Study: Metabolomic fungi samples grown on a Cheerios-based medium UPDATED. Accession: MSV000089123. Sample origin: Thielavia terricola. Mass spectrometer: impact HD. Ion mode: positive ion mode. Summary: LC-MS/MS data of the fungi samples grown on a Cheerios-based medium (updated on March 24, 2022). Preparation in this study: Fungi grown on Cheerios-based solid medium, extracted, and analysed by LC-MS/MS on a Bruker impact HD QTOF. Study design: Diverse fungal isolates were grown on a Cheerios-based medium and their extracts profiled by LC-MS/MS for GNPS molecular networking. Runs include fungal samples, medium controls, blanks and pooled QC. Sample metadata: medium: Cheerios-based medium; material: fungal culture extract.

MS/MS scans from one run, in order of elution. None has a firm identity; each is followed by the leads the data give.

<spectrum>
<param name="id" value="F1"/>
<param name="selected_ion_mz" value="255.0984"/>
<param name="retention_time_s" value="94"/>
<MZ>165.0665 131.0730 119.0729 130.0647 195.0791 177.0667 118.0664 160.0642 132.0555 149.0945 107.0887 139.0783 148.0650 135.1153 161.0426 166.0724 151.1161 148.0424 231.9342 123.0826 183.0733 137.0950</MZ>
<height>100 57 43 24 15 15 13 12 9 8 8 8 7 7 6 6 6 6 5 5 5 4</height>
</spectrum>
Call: Formula candidates: C11H15N2O5+ 0.33.

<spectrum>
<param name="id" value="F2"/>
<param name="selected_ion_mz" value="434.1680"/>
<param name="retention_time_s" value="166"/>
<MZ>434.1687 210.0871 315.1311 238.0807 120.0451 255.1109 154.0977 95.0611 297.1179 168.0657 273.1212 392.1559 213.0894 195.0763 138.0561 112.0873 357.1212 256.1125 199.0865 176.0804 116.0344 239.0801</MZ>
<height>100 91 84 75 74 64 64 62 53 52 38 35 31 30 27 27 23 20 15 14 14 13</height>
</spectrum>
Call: Small ions: 168.0657 C8H10NO3+, 154.0977 C7H12N3O+, 116.0344 C4H6NO3+, 112.0873 C5H10N3+, 95.0611 C5H7N2+.

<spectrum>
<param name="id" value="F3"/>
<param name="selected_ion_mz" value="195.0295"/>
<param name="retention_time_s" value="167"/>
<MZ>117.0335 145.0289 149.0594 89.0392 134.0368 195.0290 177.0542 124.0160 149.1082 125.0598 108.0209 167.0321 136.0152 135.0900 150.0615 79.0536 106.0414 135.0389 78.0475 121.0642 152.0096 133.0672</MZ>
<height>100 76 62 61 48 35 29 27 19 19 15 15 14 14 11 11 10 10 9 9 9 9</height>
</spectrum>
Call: Ion formula probably C9H7O5+.
Peak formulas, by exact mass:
79.0536 C6H7+ (C3O5 lost)
89.0392 C7H5+ (C2H2O5 lost)
106.0414 C7H6O+•
108.0209 C6H4O2+•
117.0335 C8H5O+ (CH2O4 lost)
124.0160 C6H4O3+•
134.0368 C8H6O2+•
136.0152 C7H4O3+•
195.0290 C9H7O5+ precursor

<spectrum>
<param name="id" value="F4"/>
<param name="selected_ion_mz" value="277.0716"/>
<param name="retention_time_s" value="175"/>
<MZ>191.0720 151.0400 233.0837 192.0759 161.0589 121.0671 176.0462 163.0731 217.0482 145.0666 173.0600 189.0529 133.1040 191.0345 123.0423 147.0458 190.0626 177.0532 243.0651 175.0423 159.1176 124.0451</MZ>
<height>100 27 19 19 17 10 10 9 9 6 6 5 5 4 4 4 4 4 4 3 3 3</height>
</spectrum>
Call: The ion is C14H13O6+. This scan alone may not settle the call.
Peak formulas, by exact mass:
151.0400 C8H7O3+ (C6H6O3 lost)
173.0600 C11H9O2+ (C3H4O4 lost)
191.0345 C10H7O4+ (C4H6O2 lost)
191.0720 C11H11O3+ (C3H2O3 lost)

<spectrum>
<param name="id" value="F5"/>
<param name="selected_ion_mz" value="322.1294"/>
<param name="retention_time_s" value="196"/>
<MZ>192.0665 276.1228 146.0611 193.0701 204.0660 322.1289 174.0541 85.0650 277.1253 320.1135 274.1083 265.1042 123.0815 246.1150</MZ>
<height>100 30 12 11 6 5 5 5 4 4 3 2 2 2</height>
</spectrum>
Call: C16H20NO6+; most likely C16H19NO6 as [M+H]+. No structure assigned.
Peak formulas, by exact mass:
85.0650 C5H9O+
146.0611 C9H8NO+ (C7H12O5 lost)
192.0665 C10H10NO3+ (C6H10O3 lost)
204.0660 C11H10NO3+ (C5H10O3 lost)
322.1289 C16H20NO6+ precursor

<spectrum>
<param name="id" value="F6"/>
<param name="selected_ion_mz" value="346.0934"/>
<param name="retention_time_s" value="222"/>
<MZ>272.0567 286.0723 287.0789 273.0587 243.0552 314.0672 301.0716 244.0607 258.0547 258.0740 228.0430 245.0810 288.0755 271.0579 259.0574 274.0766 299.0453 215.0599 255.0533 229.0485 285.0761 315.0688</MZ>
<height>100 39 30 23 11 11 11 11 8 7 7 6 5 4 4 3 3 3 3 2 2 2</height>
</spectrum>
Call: Ion formula probably C17H16NO7+.
Peak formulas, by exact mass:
244.0607 C13H10NO4+ (C4H6O3 lost)
245.0810 C14H13O4+ (C3H3NO3 lost)
272.0567 C14H10NO5+ (C3H6O2 lost)
286.0723 C15H12NO5+ (C2H4O2 lost)
301.0716 C16H13O6+ (CH3NO lost)
314.0672 C16H12NO6+ (CH4O lost)

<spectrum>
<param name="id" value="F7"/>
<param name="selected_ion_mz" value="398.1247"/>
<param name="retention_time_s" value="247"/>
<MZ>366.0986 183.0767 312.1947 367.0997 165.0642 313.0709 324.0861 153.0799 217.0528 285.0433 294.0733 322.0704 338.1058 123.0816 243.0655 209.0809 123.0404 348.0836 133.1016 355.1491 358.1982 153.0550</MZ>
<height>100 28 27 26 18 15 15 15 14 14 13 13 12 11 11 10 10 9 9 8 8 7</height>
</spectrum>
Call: Ion formula probably C21H20NO7+.
Peak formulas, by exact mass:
123.0816 C8H11O+
133.1016 C10H13+
153.0550 C8H9O3+
153.0799 C8H11NO2+•
209.0809 C11H13O4+ (C10H7NO3 lost)
243.0655 C14H11O4+ (C7H9NO3 lost)
313.0709 C17H13O6+ (C4H7NO lost)
366.0986 C20H16NO6+ (CH4O lost)

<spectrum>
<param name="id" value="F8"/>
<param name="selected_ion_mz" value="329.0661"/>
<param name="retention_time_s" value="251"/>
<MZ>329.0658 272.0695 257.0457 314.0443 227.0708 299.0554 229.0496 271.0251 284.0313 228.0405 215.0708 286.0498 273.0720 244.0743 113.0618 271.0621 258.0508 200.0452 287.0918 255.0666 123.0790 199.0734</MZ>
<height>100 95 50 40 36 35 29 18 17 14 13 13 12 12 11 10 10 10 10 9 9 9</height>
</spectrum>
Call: Ion formula probably C17H13O7+.
Peak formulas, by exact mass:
215.0708 C13H11O3+ (C4H2O4 lost)
227.0708 C14H11O3+ (C3H2O4 lost)
229.0496 C13H9O4+ (C4H4O3 lost)
244.0743 C14H12O4+•
255.0666 C15H11O4+ (C2H2O3 lost)
257.0457 C14H9O5+ (C3H4O2 lost)
271.0621 C15H11O5+ (C2H2O2 lost)
272.0695 C15H12O5+•
299.0554 C16H11O6+ (CH2O lost)
314.0443 C16H10O7+•
329.0658 C17H13O7+ precursor
